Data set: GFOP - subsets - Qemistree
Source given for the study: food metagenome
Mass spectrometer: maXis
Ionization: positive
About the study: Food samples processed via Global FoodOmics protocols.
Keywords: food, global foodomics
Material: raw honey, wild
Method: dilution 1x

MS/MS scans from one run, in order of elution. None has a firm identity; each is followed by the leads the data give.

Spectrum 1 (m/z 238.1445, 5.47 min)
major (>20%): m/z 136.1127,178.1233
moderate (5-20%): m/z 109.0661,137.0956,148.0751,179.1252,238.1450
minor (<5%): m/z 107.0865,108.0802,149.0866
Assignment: Mass differences fit C2H4O2 to 178.1233. Ion C13H20NO3+, likely [M+H]+ of C13H19NO3; structure open. (p = 0.85)

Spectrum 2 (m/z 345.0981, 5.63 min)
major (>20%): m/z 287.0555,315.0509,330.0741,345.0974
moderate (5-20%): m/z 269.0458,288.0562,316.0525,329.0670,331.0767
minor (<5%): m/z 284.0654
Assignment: Fragments: 329.0670 C17H13O7+, 315.0509 C16H11O7+, 287.0555 C15H11O6+, 269.0458 C15H9O5+. Likely Pachypodol, COc1cc(O)c2c(=O)c(OC)c(-c3ccc(O)c(OC)c3)oc2c1 or a close isomer (C18H16O7, [M+H]+). Likely class: Flavonoids. (p = 0.84).
Structure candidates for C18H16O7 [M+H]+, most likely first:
- Pachypodol, COc1cc(O)c2c(=O)c(OC)c(-c3ccc(O)c(OC)c3)oc2c1 49%
- Ayanin, COc1cc(O)c2c(=O)c(OC)c(-c3ccc(OC)c(O)c3)oc2c1 11%
- none of these 40%

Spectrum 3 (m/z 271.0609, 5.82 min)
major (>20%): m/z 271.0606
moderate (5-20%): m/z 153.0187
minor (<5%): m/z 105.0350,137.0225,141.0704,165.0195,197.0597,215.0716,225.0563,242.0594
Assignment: Mass differences fit CH2O2 to 225.0563, C2H2O3 to 197.0597. Ion formula probably C15H11O5+. The call may need more than this one scan. (p = 0.66)

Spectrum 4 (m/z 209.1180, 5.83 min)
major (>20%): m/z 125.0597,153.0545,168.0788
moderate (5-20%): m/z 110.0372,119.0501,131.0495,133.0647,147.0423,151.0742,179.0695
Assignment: Mass differences fit C4H8 to 153.0545. Fragments: 153.0545 C8H9O3+, 125.0597 C7H9O2+. The ion is C12H17O3+. Likely class: Phenol ethers. (p = 1.00)

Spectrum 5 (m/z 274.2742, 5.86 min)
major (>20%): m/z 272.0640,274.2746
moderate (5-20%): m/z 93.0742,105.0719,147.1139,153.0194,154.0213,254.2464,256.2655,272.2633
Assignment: The ion is C16H36NO2+. A better scan would help confirm this.

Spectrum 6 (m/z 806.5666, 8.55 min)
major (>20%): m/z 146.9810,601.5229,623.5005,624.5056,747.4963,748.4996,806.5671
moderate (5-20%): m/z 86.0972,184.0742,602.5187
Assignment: Main product ions: 747.4963 C41H73NaO8P+, 86.0972 C5H12N+. Ion formula probably C44H82NNaO8P+. Likely class: Glycerophospholipids. (p = 0.74)

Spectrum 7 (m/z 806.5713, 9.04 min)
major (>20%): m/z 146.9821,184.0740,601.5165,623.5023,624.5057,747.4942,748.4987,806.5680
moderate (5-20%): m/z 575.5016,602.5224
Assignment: Ion formula probably C44H82NNaO8P+. Likely class: Glycerophospholipids. (p = 0.74)

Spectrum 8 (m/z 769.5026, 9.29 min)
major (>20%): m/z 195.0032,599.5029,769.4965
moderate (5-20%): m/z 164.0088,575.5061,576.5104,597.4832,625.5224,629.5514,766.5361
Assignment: Ion C40H75NaO10P+, likely [M+Na]+ of C40H75O10P; structure open. A better scan would help confirm this. (p = 0.73)

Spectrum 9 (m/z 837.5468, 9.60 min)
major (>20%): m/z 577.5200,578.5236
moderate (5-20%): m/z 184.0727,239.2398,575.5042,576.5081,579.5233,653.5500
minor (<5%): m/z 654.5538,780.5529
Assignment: Ion formula probably C46H79NO10P+. The selected precursor is its M+1 isotope peak. (p = 0.52)

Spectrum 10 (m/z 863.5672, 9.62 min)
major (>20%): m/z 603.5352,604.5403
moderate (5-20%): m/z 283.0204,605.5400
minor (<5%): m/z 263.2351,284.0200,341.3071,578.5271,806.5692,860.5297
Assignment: Likely the lipid PI 36:2 (C45H83O13P, [M+H]+). Another ion of the same compound would help confirm this. (p = 0.81)

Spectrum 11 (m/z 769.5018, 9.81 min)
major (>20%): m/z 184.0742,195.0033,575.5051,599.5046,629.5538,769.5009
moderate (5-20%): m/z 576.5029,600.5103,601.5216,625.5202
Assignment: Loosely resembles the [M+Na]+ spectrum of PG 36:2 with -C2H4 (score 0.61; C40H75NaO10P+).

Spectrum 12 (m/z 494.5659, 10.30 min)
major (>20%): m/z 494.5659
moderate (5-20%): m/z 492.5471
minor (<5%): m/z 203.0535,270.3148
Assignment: Ion formula probably C34H72N+. A better scan would help confirm this.

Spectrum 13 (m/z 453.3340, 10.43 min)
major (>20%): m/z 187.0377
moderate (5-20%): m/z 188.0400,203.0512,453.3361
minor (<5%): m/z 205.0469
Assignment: Ion formula probably C28H46NaO3+. (p = 0.58).
Structure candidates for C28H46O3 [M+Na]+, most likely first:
- Cc1c(O)cc2c(c1C=O)OC(C)(CCCC(C)CCCC(C)CCCC(C)C)CC2 11%
- Cc1cc(O)c(C=O)c2c1OC(C)(CCCC(C)CCCC(C)CCCC(C)C)CC2 10%
- CC(=O)c1c(O)ccc2c1OC(C)(CCCC(C)CCCC(C)CCCC(C)C)CC2 6%
- CC(=O)c1cc2c(cc1O)OC(C)(CCCC(C)CCCC(C)CCCC(C)C)CC2 4%
- none of these 69%

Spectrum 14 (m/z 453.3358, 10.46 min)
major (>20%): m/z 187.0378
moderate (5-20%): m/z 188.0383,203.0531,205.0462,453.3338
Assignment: Ion formula probably C28H46NaO3+. (p = 0.58).
Structure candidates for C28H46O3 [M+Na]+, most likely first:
- Cc1c(O)cc2c(c1C=O)OC(C)(CCCC(C)CCCC(C)CCCC(C)C)CC2 11%
- Cc1cc(O)c(C=O)c2c1OC(C)(CCCC(C)CCCC(C)CCCC(C)C)CC2 10%
- CC(=O)c1c(O)ccc2c1OC(C)(CCCC(C)CCCC(C)CCCC(C)C)CC2 6%
- CC(=O)c1cc2c(cc1O)OC(C)(CCCC(C)CCCC(C)CCCC(C)C)CC2 4%
- none of these 69%

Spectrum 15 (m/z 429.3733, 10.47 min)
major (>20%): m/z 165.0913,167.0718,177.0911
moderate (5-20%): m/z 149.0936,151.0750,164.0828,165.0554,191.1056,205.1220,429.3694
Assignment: Ion formula probably C29H49O2+. (p = 0.58).
Structure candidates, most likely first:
- Cc1c(C)c2c(c(C)c1O)C=CC(C)(CCCC(C)CCCC(C)CCCC(C)C)O2 as [M+H]+ 30%
- Tocopherylquinone, CC1=C(C)C(=O)C(CCC(C)(O)CCCC(C)CCCC(C)CCCC(C)C)=C(C)C1=O as [M+H-H2O]+ 7%
- none of these 63%

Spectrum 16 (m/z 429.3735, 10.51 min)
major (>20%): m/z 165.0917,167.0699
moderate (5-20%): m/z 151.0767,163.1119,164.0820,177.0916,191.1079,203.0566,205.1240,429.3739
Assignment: The ion is C29H49O2+. Likely class: Prenol lipids. A better scan would help confirm this. (p = 0.94).
Structure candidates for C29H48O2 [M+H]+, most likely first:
- C=C(C)CCCC(C)CCCC(C)CCCC1(C)CCc2c(C)c(O)c(C)c(C)c2O1 30%
- C=C(C)C(CCC(C)CCCC(C)C)CCC1(C)CCc2c(C)c(O)c(C)c(C)c2O1 3%
- none of these 67%

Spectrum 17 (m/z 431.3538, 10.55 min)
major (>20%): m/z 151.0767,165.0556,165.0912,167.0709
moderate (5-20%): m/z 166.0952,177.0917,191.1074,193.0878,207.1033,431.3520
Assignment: Ion formula probably C28H47O3+. A better scan would help confirm this. (p = 0.70).
Structure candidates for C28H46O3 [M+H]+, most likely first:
- CC1=C(C)C2=C(CCC(C)(CCCC(C)CCCC(C)CCCC(C)C)O2)C(=O)C1=O 7%
- CC(=CCC1=C(O)C(C)=C(C)C(=O)C1=O)CCCC(C)CCCC(C)CCCC(C)C 4%
- Cc1c(O)cc2c(c1C)OC(C)(CCCC(C)CCCC(C)CCCC(C)C)CC2=O 3%
- none of these 86%

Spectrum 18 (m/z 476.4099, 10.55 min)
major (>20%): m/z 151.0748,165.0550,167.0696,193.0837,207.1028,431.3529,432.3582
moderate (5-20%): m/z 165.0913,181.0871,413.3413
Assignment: Mass differences fit C2H7N to 431.3529.

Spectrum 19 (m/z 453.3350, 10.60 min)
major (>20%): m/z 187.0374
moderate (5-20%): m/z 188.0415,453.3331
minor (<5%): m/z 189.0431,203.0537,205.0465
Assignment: Ion formula probably C28H46NaO3+. (p = 0.58).
Structure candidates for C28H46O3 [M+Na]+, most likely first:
- Cc1c(O)cc2c(c1C=O)OC(C)(CCCC(C)CCCC(C)CCCC(C)C)CC2 11%
- Cc1cc(O)c(C=O)c2c1OC(C)(CCCC(C)CCCC(C)CCCC(C)C)CC2 10%
- CC(=O)c1c(O)ccc2c1OC(C)(CCCC(C)CCCC(C)CCCC(C)C)CC2 6%
- CC(=O)c1cc2c(cc1O)OC(C)(CCCC(C)CCCC(C)CCCC(C)C)CC2 4%
- none of these 69%

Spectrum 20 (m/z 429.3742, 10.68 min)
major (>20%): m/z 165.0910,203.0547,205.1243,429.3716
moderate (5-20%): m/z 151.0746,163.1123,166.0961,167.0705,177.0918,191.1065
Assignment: The ion is C29H49O2+. Likely class: Prenol lipids. A better scan would help confirm this. (p = 0.94).
Structure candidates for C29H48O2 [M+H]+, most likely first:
- C=C(C)CCCC(C)CCCC(C)CCCC1(C)CCc2c(C)c(O)c(C)c(C)c2O1 30%
- C=C(C)C(CCC(C)CCCC(C)C)CCC1(C)CCc2c(C)c(O)c(C)c(C)c2O1 3%
- none of these 67%

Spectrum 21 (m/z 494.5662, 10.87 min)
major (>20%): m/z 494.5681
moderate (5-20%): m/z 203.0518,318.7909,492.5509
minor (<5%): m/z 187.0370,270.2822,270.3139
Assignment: Ion formula probably C34H72N+. A better scan would help confirm this.

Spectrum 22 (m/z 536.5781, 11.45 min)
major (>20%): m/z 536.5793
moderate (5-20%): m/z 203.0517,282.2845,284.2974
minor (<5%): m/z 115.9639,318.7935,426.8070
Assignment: Ion formula probably C36H74NO+. A better scan would help confirm this.

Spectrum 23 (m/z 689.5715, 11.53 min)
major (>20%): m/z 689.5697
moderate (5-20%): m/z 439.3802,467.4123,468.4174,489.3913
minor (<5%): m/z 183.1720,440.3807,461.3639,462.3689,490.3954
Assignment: Assigned ions: 489.3913 C29H54NaO4+, 439.3802 C27H51O4+. The ion is C41H78NaO6+.

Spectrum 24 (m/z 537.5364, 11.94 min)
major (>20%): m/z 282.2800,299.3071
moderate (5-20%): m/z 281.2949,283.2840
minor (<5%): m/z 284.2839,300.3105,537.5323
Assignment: [M+H]+ of C34H68N2O2; a weak lead is N-[2-(hexadecanoylamino)ethyl]hexadecanamide, CCCCCCCCCCCCCCCC(=O)NCCNC(=O)CCCCCCCCCCCCCCC or something close to it. Likely class: Fatty Acyls. (p = 0.68).
Structure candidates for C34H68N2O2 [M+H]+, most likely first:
- N-[2-(hexadecanoylamino)ethyl]hexadecanamide, CCCCCCCCCCCCCCCC(=O)NCCNC(=O)CCCCCCCCCCCCCCC 68%
- none of these 32%

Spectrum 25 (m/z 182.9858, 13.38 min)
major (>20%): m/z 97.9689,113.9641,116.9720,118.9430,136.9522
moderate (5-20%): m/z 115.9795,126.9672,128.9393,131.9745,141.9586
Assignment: Reads as inorganic or metal-containing ion. (p = 0.80)
